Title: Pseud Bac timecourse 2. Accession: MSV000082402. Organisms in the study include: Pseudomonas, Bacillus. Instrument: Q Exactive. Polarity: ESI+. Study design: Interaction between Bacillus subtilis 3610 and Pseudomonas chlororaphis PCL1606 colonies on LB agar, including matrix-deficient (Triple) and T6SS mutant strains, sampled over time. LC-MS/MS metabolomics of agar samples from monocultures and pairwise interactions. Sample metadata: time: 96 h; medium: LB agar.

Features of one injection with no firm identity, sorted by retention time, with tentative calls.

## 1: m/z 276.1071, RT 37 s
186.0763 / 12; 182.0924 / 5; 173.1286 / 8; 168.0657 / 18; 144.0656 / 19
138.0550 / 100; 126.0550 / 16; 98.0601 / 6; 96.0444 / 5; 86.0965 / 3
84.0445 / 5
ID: Fragment formulas: 168.0657 C8H10NO3+, 144.0656 C6H10NO3+, 138.0550 C7H8NO2+, 126.0550 C6H8NO2+. Likely N-Acetylmuramic Acid, CC(=O)NC1C(O)OC(CO)C(O)C1OC(C)C(=O)O (C11H19NO8, [M+H-H2O]+). Class: Organooxygen compounds.
Ranked candidates: N-Acetylmuramic Acid, CC(=O)NC1C(O)OC(CO)C(O)C1OC(C)C(=O)O as [M+H-H2O]+ 0.77; CC(O)=NC1C2OCC(O2)C(O)C1OC(C)C(=O)O as [M+H]+ 0.13; something else 0.10

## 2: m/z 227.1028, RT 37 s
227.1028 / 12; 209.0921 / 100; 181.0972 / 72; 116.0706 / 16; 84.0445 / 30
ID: Tentatively PyroGlu-Pro, O=C1CCC(C(=O)N2CCCC2C(=O)O)N1 or a related isomer (C10H14N2O4, [M+H]+). Class: Carboxylic acids and derivatives.
Ranked candidates for C10H14N2O4 [M+H]+: PyroGlu-Pro, O=C1CCC(C(=O)N2CCCC2C(=O)O)N1 0.52; CC1=NC(C(=O)N2CCCC2C(=O)O)CO1 0.05; Cyclo(Pro-Glu), O=C(O)CCC1NC(=O)C2CCCN2C1=O 0.03; something else 0.40

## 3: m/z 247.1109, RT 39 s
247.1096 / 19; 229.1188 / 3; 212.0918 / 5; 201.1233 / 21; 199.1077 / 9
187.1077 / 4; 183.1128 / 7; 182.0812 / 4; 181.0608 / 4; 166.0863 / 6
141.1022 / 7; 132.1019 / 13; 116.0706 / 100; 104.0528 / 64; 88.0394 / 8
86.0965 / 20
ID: Assigned ions: 201.1233 C9H17N2O3+, 199.1077 C9H15N2O3+, 132.1019 C6H14NO2+, 116.0706 C5H10NO2+, 104.0528 C4H10NS+, 86.0965 C5H12N+. [M+H]+ of C10H18N2O3S; probably Methionylproline, CSCCC(N)C(=O)N1CCCC1C(=O)O or a near isomer. Class: Carboxylic acids and derivatives.
Ranked candidates for C10H18N2O3S [M+H]+: Methionylproline, CSCCC(N)C(=O)N1CCCC1C(=O)O 0.70; something else 0.30

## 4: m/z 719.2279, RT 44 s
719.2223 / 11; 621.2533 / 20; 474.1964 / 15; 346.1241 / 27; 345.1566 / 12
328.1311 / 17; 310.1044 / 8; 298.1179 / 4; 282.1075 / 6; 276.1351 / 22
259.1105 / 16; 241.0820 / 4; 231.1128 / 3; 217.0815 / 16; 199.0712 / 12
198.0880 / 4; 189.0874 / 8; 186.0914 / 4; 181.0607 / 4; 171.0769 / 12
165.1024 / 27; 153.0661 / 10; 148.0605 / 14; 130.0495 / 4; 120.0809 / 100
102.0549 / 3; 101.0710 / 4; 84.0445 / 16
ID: Peaks explained: 165.1024 C9H13N2O+, 120.0809 C8H10N+. Tentatively NC(=O)CCC(NC(=O)C(N)Cc1ccccc1)C(=O)NC(COP(=O)(O)O)C(=O)NC(CCC(=O)O)C(=O)NC(CCC(=O)O)C(=O)O or a related isomer (C27H39N6O15P, [M+H]+). Class: Polypeptides.
Ranked candidates for C27H39N6O15P [M+H]+: NC(=O)CCC(NC(=O)C(N)Cc1ccccc1)C(=O)NC(COP(=O)(O)O)C(=O)NC(CCC(=O)O)C(=O)NC(CCC(=O)O)C(=O)O 0.26; something else 0.74

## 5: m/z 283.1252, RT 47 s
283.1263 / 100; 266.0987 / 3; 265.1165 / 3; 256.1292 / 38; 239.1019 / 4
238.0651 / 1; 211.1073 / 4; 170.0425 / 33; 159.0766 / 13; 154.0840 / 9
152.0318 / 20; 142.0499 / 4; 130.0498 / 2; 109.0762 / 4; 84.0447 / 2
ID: Fragment formulas: 170.0425 C5H9NNaO4+, 159.0766 C6H11N2O3+, 152.0318 C5H7NNaO3+. Ion formula probably C11H20N2NaO5+.

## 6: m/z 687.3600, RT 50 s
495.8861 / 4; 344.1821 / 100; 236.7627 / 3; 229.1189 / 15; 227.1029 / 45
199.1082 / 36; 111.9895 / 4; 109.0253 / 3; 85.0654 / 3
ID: Main product ions: 344.1821 C15H26N3O6+, 199.1082 C9H15N2O3+. Ion formula probably C30H51N6O12+.

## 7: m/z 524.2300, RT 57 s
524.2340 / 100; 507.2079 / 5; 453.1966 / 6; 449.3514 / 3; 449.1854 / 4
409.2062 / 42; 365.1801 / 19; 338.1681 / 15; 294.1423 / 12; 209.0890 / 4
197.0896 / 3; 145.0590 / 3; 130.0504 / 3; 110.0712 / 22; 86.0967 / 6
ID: Fragments with one fitting formula: 130.0504 C5H8NO3+, 110.0712 C5H8N3+, 86.0967 C5H12N+. Often a marker: 110.0712 (histidine immonium); isomers are possible.

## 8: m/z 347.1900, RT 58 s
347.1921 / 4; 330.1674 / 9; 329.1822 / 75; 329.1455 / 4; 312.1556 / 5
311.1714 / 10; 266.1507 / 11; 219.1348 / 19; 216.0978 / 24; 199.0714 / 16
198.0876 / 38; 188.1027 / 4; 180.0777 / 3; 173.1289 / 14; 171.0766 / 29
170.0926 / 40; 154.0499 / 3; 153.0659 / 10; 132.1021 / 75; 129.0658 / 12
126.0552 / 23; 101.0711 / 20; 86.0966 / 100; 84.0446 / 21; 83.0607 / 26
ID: Fragments with one fitting formula: 132.1021 C6H14NO2+, 129.0658 C5H9N2O2+, 126.0552 C6H8NO2+, 101.0711 C4H9N2O+, 86.0966 C5H12N+, 84.0446 C4H6NO+, 83.0607 C4H7N2+. Often a marker: 86.0966 (leucine or isoleucine immonium), 84.0446 (glutamate or glutamine fragment); isomers are possible.
